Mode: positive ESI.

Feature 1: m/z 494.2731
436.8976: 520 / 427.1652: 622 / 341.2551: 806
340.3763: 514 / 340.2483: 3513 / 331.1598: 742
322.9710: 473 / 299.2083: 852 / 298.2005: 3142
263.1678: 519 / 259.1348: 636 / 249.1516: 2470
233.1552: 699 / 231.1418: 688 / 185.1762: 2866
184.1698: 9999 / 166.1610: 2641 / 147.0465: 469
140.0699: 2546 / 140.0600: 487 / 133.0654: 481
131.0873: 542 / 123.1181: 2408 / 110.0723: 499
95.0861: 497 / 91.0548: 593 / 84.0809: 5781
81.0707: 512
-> Low-mass fragments fit 91.0548 C7H7+, 84.0809 C5H10N+. Often a marker: 84.0809 (lysine or pipecolate immonium); isomers are possible. No formula scored well. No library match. RT = 3.7 min

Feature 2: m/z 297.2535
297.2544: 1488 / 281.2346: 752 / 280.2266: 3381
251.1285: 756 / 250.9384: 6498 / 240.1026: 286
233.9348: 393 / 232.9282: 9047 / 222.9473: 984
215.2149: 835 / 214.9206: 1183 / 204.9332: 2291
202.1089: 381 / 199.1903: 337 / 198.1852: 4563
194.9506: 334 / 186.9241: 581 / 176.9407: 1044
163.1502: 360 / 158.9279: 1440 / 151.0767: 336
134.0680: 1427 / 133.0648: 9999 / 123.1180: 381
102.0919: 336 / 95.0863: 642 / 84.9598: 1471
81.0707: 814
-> Best ion formula, uncertain: C17H33N2O2+. RT = 4.0 min

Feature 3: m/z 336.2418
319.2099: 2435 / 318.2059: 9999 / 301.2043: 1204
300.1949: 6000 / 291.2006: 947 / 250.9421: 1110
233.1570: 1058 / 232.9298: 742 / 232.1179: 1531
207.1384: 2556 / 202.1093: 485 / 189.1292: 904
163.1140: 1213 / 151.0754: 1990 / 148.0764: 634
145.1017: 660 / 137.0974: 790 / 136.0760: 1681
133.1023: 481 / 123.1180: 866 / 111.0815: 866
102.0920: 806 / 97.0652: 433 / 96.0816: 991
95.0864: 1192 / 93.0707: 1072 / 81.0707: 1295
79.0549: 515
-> Neutral losses: H2O + NH3 to 301.2043. Low-mass fragments fit 145.1017 C11H13+, 136.0760 C8H10NO+, 102.0920 C5H12NO+, 96.0816 C6H10N+, 79.0549 C6H7+. Often a marker: 136.0760 (tyrosine immonium); isomers are possible. No formula scored well. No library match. RT = 4.1 min

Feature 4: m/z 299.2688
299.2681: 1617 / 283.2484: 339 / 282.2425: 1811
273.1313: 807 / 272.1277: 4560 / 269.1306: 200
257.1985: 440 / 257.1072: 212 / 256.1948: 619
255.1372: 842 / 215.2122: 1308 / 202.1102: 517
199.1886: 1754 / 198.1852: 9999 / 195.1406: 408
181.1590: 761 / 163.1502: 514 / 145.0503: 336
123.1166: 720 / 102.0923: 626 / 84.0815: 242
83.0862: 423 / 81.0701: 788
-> C17H35N2O2+; most likely C17H34N2O2 as [M+H]+. No structure assigned. RT = 4.2 min.
Peak formulas, by exact mass: 81.0701: C6H9+; 83.0862: C6H11+; 102.0923: C5H12NO+; 181.1590: C12H21O+; 198.1852: C12H24NO+; 215.2122: C12H27N2O+ loss of C5H8O; 282.2425: C17H32NO2+ loss of NH3; 299.2681: C17H35N2O2+ precursor

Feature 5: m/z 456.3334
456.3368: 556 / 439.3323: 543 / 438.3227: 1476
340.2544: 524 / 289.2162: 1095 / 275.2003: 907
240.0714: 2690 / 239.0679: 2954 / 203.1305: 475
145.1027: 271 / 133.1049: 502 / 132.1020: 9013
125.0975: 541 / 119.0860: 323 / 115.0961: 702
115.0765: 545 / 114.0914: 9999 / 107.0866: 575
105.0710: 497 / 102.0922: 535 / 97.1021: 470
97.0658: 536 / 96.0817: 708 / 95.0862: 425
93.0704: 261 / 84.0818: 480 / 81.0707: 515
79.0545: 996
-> Neutral losses: H2O to 438.3227. Low-mass fragments fit 132.1020 C6H14NO2+, 114.0914 C6H12NO+, 79.0545 C6H7+. No formula scored well. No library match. RT = 3.9 min

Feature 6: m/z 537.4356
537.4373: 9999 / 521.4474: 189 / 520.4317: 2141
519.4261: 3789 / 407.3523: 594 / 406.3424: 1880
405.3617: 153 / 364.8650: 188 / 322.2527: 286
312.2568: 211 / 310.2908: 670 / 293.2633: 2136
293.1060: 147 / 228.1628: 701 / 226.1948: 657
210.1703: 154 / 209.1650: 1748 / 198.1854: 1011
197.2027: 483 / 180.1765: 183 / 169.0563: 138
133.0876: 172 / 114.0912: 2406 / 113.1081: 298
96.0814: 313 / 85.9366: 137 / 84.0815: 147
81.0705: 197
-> Neutral losses: H2O to 519.4261. Low-mass fragments fit 114.0912 C6H12NO+, 113.1081 C6H13N2+, 96.0814 C6H10N+, 81.0705 C6H9+. No formula scored well. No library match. RT = 3.8 min

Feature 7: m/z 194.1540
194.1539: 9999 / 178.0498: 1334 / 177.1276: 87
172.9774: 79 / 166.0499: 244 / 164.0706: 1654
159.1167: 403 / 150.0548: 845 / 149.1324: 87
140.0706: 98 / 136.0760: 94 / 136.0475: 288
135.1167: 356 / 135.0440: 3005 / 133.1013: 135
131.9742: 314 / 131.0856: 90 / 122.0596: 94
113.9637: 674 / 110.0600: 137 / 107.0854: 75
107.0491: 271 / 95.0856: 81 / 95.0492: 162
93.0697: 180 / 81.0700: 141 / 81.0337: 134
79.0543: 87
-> Best ion formula, uncertain: C12H20NO+. RT = 3.9 min

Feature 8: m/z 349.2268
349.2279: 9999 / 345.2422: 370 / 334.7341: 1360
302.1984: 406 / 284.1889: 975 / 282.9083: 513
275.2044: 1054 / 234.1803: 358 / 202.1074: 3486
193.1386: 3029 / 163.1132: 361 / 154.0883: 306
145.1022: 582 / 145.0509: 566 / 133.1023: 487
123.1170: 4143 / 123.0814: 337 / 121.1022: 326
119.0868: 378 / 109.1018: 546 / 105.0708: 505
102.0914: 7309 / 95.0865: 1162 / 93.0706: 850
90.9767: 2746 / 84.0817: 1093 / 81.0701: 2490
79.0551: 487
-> Low-mass fragments fit 145.0509 C7H5N4+, 109.1018 C8H13+, 102.0914 C5H12NO+, 93.0706 C7H9+, 81.0701 C6H9+. No formula scored well. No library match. RT = 3.9 min

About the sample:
Organism or sample type: Zea mays with Bacillus subtilis
MS platform: Q-Exactive
Study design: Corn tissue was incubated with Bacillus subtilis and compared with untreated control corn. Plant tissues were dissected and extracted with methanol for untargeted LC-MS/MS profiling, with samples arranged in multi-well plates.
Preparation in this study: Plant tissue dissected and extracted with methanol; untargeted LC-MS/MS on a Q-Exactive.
Treatment: Bacillus subtilis inoculation
Material: corn plant tissue
Extract: methanol
Project: Corn-Bacillus Interaction V
Repository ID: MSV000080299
